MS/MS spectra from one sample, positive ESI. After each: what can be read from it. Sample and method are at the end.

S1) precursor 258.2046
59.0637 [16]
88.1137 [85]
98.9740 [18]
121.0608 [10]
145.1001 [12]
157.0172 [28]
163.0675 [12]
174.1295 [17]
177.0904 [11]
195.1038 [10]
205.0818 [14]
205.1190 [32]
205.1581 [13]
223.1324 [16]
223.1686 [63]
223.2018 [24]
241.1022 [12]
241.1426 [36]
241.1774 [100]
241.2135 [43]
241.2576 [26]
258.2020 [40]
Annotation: Mass differences fit NH3 to 241.1774. RT 7.6 min.

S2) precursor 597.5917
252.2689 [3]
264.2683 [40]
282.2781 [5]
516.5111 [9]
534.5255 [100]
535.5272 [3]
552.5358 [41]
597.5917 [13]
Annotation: Likely inorganic or metal-containing ion. Confidence 0.80. RT 7.1 min.

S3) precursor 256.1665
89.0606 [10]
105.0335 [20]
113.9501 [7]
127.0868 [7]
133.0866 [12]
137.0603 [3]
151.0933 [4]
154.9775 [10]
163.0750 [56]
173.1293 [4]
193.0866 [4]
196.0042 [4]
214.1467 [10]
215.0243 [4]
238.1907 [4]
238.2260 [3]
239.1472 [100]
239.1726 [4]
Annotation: Low-mass fragments fit 133.0866 C6H13O3+, 127.0868 C6H11N2O+. RT 7.6 min.

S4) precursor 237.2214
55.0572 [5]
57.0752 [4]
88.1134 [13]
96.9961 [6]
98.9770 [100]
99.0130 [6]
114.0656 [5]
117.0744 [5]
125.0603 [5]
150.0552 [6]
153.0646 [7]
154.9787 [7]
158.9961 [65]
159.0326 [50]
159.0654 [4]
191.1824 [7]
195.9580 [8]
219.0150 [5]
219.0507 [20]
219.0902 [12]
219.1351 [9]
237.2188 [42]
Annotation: No confident match or formula. RT 5.4 min.

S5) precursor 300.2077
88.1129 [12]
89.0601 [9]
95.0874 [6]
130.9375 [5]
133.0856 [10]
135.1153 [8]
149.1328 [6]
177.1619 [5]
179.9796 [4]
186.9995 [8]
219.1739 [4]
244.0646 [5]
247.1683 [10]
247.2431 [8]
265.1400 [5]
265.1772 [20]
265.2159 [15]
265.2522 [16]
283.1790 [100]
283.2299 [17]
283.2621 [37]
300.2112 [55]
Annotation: Low-mass fragments fit 149.1328 C11H17+, 89.0601 C4H9O2+, 88.1129 C5H14N+. RT 7.9 min.

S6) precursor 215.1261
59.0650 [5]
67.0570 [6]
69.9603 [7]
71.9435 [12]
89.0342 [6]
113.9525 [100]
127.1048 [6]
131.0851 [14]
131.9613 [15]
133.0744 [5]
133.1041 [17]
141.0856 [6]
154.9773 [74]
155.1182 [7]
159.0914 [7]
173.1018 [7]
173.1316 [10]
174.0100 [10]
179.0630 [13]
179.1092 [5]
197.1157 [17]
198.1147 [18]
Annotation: Best ion formula, uncertain: C11H19O4+. This spectrum alone may not be enough to confirm it. Some main peaks are unassigned, so the spectrum may be mixed. RT 6.4 min.

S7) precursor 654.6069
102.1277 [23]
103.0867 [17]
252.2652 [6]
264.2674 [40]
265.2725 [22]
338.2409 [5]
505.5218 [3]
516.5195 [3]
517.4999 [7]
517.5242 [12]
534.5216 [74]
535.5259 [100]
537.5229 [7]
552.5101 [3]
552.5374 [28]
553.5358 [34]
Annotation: Low-mass fragments fit 103.0867 C4H11N2O+, 102.1277 C6H16N+. RT 7.1 min.

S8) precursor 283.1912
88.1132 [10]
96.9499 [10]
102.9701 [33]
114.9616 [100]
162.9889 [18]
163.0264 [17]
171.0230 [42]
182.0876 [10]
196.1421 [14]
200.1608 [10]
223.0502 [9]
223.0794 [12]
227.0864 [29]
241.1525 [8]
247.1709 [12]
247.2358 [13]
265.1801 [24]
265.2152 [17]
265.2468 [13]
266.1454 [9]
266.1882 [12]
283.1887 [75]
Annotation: Mass differences fit H2O to 265.1801, 2 H2O to 247.1709. RT 7.8 min.

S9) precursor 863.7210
184.0728 [11] = C5H15NO4P+
553.5403 [4]
762.6013 [100] = C42H85NO8P+
763.6125 [10]
819.5574 [5]
863.7228 [7] = C48H100N2O8P+ (precursor)
Annotation: Best ion formula, uncertain: C48H100N2O8P+. Class: Glycerophospholipids. Confidence 0.87. RT 7.1 min.

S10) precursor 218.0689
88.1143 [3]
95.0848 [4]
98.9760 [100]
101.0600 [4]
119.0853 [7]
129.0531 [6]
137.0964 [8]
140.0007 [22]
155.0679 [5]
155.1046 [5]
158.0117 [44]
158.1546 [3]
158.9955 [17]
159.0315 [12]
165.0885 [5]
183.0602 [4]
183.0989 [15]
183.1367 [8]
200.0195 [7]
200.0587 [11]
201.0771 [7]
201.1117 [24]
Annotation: Likely calcium adduct ion: CaC7H16NO4+. Confidence 0.62. RT 6.9 min.

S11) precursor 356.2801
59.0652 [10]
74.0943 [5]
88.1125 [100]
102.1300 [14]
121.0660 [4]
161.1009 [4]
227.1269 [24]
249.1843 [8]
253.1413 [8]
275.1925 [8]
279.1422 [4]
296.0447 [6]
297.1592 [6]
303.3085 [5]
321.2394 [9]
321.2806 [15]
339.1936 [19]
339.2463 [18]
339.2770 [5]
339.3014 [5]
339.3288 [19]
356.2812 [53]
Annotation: Low-mass fragments fit 88.1125 C5H14N+. Ranked ion formulas (unconfirmed): C20H38NO4+ 0.08. RT 7.9 min.

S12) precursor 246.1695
55.0567 [6]
59.0624 [6]
83.0888 [7]
88.1124 [46]
101.0594 [8] = C5H9O2+
111.0439 [13] = C6H7O2+
123.0807 [13] = C8H11O+
129.0561 [21]
133.0987 [6]
141.0934 [9]
147.0636 [7]
151.0754 [9] = C9H11O2+
151.1080 [6]
169.0870 [23]
175.1463 [5]
187.0961 [10] = C9H15O4+
211.0954 [7]
211.1339 [44] = C12H19O3+
211.1701 [7]
229.1055 [13]
229.1441 [100] = C12H21O4+
246.1710 [36] = C12H24NO4+ (precursor)
Annotation: Best ion formula, uncertain: C12H24NO4+. This spectrum alone may not be enough to confirm it. Confidence 0.63. RT 7.9 min.

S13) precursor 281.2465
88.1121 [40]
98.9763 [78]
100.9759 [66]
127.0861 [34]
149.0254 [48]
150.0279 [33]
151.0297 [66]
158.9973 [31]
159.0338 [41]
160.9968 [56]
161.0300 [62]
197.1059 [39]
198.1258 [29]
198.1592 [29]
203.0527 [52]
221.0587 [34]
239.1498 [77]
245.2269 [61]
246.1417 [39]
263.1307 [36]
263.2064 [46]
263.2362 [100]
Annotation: Mass differences fit H2O to 263.2362. Low-mass fragments fit 88.1121 C5H14N+. RT 7.0 min.

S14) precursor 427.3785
59.0648 [5]
71.0865 [2]
88.1135 [8]
95.0851 [3]
101.1080 [4]
102.1326 [3]
121.1008 [6] = C9H13+
129.0549 [2]
132.1372 [3]
139.1094 [10]
185.1169 [73] = C10H17O3+
203.1249 [3]
269.2238 [2]
297.2385 [7]
307.0815 [3]
315.2489 [16]
321.2443 [4]
367.1545 [4]
410.3658 [7]
410.3885 [8]
410.4130 [13]
427.3751 [100] = C26H51O4+ (precursor)
Annotation: Likely formula C26H50O4 ([M+H]+, ion C26H51O4+). Class: Fatty Acyls. Confidence 0.90. RT 5.4 min.
Ranked candidates for C26H50O4 [M+H]+: Dioctyl sebacate, CCCCCCCCOC(=O)CCCCCCCCC(=O)OCCCCCCCC, p=0.25; bis (2ethylhexyl) sebacate, CCCCC(CC)COC(=O)CCCCCCCCC(=O)OCC(CC)CCCC, p=0.11; none of these, p=0.64

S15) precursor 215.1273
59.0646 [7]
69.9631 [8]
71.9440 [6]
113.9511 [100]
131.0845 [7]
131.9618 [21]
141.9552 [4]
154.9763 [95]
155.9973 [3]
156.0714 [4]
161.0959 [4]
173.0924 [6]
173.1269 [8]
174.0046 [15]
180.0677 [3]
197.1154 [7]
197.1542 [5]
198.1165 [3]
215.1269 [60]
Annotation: Best ion formula, uncertain: C11H19O4+. This spectrum alone may not be enough to confirm it. Some main peaks are unassigned, so the spectrum may be mixed. RT 2.3 min.

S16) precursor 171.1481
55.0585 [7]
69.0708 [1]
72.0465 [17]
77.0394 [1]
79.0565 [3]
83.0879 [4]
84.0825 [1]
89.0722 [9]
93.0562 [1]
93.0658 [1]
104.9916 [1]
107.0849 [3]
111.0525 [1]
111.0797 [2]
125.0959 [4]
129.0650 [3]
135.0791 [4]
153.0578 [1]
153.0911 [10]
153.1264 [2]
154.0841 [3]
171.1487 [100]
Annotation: Likely formula C9H18N2O ([M+H]+, ion C9H19N2O+). RT 2.7 min.

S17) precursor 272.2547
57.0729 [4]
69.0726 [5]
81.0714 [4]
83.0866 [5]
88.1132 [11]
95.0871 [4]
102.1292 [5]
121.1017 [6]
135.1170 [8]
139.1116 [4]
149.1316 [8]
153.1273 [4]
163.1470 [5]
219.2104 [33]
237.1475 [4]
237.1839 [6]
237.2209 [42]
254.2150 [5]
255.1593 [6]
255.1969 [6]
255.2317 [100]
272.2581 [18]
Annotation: Not annotated. RT 9.4 min.

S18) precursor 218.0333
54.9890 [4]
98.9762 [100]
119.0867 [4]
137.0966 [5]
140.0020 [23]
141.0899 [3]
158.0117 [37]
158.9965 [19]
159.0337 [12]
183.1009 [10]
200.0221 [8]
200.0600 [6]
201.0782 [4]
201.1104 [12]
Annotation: Likely calcium adduct ion: CaC6H12NO5+. Confidence 0.62. RT 2.6 min.

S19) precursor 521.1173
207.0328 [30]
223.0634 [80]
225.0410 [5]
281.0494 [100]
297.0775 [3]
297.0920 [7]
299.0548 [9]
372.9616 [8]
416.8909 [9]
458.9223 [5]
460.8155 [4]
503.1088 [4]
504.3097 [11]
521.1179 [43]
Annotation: Likely siloxane background ion. Confidence 0.95. RT 4.3 min.

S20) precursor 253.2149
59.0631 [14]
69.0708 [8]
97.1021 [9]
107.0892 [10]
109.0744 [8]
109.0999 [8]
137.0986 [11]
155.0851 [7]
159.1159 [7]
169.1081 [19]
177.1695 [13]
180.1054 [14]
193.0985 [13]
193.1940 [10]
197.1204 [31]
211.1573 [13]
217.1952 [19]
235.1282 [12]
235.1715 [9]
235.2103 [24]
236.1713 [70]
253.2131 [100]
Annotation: Mass differences fit C2H4O2 to 193.1940. RT 7.9 min.

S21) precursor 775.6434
184.0728 [22] = C5H15NO4P+
717.5877 [100] = C40H82N2O6P+
775.6422 [17] = C42H88N4O6P+ (precursor)
Annotation: Best ion formula, uncertain: C42H88N4O6P+. Another ion of the same compound would help confirm this. Confidence 0.67. RT 6.1 min.

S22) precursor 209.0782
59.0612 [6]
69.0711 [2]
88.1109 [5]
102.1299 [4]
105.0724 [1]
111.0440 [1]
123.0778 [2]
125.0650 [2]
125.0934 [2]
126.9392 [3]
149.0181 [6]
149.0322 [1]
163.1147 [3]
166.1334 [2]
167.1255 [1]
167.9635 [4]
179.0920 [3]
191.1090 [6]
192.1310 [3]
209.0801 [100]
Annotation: Mass differences fit C3H2O3 to 123.0778. Low-mass fragments fit 59.0612 C2H7N2+. RT 7.5 min.

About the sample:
Run type: standard
Material: standard lipid mix
Title: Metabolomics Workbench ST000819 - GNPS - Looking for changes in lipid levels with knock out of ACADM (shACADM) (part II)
